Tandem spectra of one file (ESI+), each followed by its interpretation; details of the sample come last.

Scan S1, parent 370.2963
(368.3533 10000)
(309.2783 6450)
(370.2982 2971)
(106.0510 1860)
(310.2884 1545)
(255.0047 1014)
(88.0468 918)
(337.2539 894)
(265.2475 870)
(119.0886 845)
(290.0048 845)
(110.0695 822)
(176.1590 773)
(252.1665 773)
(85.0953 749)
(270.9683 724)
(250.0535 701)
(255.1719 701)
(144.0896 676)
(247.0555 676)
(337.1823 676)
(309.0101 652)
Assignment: Ion formula probably C21H40NO4+. RT 326 s.

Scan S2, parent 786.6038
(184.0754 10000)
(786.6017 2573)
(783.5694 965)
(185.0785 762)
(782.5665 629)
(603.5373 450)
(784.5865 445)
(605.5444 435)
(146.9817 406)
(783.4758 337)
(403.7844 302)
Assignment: Ion formula probably C44H85NO8P+. Likely class: Glycerophospholipids. Estimated probability 0.87. RT 380 s.
Peak formulas, by exact mass: 184.0754 C5H15NO4P+; 603.5373 C39H71O4+; 786.6017 precursor

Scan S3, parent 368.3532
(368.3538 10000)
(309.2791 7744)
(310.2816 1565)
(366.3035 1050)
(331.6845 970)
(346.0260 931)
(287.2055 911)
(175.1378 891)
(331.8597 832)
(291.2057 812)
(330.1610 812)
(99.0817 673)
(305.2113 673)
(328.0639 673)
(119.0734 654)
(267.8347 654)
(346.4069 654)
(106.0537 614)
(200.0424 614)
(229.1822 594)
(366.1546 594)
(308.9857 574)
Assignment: Ion formula probably C23H46NO2+. RT 320 s.

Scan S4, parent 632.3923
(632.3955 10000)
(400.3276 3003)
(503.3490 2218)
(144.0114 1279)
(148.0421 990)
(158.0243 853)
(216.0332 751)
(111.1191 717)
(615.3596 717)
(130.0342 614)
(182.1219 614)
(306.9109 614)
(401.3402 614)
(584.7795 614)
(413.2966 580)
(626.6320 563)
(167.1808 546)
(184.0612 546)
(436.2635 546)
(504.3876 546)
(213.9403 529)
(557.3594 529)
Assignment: Likely formula C31H57N3O8S ([M+H]+, ion C31H58N3O8S+). A better scan would help confirm this. Estimated probability 0.75. RT 362 s.
Peak formulas, by exact mass: 144.0114 C5H6NO2S+; 167.1808 C12H23+; 184.0612 C8H10NO4+; 216.0332 C8H10NO4S+; 400.3276 C23H46NO2S+; 401.3402 C22H45N2O4+; 503.3490 C29H47N2O5+; 504.3876 C26H54N3O4S+; 632.3955 precursor
Candidates for C31H57N3O8S [M+H]+, with the chance of each: CCCCCCCCCCCCCCCCCCOC(=O)CCSCC(NC(=O)CCC(N)C(=O)O)C(=O)NCC(=O)O (in silico) 0.16; none of these 0.84

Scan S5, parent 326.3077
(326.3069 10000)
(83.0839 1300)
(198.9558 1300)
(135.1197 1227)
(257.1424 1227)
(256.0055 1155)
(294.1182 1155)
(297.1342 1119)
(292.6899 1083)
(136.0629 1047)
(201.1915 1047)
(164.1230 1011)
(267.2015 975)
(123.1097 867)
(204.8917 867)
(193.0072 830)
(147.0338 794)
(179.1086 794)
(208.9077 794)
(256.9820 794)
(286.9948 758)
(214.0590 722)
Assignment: Ion formula probably C20H40NO2+. Much of the strong signal is not assigned to this ion. RT 352 s.

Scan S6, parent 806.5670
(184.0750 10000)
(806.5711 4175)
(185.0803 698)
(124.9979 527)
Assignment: Likely formula C46H80NO8P ([M+H]+, ion C46H81NO8P+). A better scan would help confirm this. Estimated probability 0.87. RT 380 s.
Peak formulas, by exact mass: 184.0750 C5H15NO4P+; 806.5711 precursor

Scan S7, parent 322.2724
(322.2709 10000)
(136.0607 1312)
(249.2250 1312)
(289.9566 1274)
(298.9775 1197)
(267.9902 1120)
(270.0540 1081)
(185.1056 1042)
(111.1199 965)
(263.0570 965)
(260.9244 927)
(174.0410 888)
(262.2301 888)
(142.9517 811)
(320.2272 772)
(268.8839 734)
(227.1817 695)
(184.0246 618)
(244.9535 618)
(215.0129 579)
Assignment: Ion formula C18H37NNaO2+; adduct and structure open. Another ion of the same compound would help confirm this. RT 333 s.

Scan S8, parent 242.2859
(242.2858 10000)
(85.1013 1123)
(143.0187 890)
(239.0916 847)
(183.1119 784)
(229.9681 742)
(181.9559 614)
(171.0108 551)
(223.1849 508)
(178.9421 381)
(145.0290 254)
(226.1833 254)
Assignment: Ion formula probably C16H36N+. RT 383 s.

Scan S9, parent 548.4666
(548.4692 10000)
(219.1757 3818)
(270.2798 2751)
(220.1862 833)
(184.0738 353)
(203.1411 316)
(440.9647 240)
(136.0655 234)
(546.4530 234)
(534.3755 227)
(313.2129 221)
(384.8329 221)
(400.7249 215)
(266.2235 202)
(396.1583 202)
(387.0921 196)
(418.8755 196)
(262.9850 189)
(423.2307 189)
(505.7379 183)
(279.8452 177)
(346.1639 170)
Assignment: Formula candidates: C34H62NO4+ (score 0.10, explains 37%). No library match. RT 371 s.

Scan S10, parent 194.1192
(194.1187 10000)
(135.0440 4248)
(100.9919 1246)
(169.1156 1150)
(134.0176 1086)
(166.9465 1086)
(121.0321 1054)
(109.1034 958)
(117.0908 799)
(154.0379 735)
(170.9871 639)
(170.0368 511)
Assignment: Ion formula probably C11H16NO2+. A better scan would help confirm this. RT 327 s.

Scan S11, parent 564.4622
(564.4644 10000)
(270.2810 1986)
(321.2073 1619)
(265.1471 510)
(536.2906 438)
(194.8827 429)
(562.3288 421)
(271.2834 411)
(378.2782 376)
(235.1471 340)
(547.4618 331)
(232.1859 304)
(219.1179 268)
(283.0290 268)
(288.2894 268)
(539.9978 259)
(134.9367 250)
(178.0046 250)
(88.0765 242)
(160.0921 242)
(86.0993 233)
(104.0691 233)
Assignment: By mass alone: 88.0765 C4H10NO+. Formula candidates: C34H62NO5+ (score 0.29, explains 52%). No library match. RT 346 s.

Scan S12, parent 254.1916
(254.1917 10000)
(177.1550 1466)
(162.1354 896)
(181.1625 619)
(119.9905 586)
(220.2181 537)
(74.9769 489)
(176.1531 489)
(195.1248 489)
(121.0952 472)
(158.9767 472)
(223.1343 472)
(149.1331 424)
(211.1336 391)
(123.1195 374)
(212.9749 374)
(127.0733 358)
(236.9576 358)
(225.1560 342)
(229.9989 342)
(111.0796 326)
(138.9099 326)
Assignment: By mass alone: 149.1331 C11H17+. No confident formula. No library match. RT 379 s.

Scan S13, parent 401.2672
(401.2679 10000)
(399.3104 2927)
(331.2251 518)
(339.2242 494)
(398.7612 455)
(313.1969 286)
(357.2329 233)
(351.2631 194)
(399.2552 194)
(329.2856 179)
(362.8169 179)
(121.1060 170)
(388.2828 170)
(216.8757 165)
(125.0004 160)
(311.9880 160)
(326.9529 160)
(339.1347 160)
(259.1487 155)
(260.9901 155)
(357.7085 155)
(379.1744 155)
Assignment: Ion formula C23H38NaO4+; adduct and structure open. Another ion of the same compound would help confirm this. RT 350 s.

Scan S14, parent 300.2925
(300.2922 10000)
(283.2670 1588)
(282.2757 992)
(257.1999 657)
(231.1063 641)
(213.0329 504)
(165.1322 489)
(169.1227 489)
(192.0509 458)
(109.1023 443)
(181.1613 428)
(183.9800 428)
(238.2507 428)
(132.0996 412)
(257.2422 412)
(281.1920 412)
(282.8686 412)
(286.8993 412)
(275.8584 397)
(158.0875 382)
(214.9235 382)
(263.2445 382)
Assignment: Ion formula probably C18H38NO2+. A better scan would help confirm this. RT 333 s.

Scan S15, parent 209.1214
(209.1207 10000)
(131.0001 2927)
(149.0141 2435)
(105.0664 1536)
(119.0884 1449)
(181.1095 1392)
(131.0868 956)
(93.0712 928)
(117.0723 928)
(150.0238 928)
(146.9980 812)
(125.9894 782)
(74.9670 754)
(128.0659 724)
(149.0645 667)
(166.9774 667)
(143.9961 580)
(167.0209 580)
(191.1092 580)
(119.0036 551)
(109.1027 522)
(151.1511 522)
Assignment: The ion at 105.0664 would be the monomer if this is a proton-bound dimer. No confident formula. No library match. RT 348 s.

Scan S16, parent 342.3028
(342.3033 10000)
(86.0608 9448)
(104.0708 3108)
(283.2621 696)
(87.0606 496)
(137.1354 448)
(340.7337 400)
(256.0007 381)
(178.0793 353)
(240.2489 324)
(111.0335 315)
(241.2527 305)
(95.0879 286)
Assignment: Tentatively GABA-C16:0, CCCCCCCCCCCCCCCC(=O)NCCCC(=O)O or a related isomer (C20H39NO3, [M+H]+). A better scan would help confirm this. Estimated probability 0.69. RT 345 s.
Peak formulas, by exact mass: 86.0608 C4H8NO+; 104.0708 C4H10NO2+; 342.3033 precursor
Candidates for C20H39NO3 [M+H]+, with the chance of each: GABA-C16:0, CCCCCCCCCCCCCCCC(=O)NCCCC(=O)O 0.40; none of these 0.60

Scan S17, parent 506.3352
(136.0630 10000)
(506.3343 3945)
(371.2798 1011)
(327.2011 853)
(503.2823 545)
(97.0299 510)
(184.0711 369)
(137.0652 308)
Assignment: Ion formula probably C26H44N5O5+. Estimated probability 0.56. RT 347 s.
Peak formulas, by exact mass: 97.0299 C5H5O2+; 136.0630 C5H6N5+; 506.3343 precursor
Candidates for C26H43N5O5 [M+H]+, with the chance of each: CCCCCCCCCCCCCCCC(=O)OCC1OC(n2cnc3c(N)ncnc32)C(O)C1O 0.39; CCCCCCCCCCCCCCCC(=O)OC1C(O)C(CO)OC1n1cnc2c(N)ncnc21 0.04; CCCCCCCCCCCCCCCC(=O)OC1C(CO)OC(n2cnc3c(N)ncnc32)C1O 0.04; none of these 0.53

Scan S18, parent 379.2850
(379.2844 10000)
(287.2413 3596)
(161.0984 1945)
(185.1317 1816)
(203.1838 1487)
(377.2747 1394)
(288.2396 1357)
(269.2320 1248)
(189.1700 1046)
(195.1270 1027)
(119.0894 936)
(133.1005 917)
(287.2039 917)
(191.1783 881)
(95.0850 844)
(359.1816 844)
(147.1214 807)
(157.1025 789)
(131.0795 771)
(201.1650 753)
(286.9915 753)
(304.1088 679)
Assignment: Ion formula C23H39O4+; adduct and structure open. A better scan would help confirm this. Much of the strong signal is not assigned to this ion. RT 349 s.

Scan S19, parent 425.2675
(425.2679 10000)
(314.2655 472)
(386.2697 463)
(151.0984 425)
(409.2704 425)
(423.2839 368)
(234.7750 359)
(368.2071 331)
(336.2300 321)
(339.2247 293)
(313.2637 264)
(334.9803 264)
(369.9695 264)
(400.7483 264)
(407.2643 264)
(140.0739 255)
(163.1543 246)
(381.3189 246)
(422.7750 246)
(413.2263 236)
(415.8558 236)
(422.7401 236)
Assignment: Ion formula probably C25H38NaO4+. Another ion of the same compound would help confirm this. RT 345 s.

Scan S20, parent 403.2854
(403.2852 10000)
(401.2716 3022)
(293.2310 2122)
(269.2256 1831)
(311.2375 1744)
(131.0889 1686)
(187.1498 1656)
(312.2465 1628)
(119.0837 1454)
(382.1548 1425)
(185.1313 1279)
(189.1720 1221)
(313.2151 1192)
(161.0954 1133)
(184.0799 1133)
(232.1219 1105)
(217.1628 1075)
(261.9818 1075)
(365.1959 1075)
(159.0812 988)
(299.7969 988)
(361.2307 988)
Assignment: Ion formula probably C25H39O4+. RT 343 s.

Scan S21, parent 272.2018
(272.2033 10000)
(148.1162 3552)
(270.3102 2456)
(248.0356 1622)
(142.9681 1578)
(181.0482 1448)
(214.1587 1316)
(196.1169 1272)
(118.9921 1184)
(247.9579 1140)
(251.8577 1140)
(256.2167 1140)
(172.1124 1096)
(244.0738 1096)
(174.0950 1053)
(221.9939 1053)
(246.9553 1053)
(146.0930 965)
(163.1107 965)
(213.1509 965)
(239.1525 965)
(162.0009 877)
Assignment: Ion formula probably C18H26NO+. Much of the strong signal is not assigned to this ion. RT 374 s.

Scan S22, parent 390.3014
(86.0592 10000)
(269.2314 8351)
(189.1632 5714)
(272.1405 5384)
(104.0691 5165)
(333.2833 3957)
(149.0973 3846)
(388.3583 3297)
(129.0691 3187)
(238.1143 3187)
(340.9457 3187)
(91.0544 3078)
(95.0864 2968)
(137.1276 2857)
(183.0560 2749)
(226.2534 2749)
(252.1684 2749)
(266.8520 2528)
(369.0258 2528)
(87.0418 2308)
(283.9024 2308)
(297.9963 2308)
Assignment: By mass alone: 149.0973 C10H13O+, 95.0864 C7H11+, 91.0544 C7H7+. Possible markers: 91.0544 (benzyl or tropylium). No confident formula. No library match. RT 320 s.

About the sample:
Organism or sample type: Mus musculus
Instrument: Bruker impact HD (Q-TOF)
Sample: material: maternal brain; time: embryonic day 17.5
Title: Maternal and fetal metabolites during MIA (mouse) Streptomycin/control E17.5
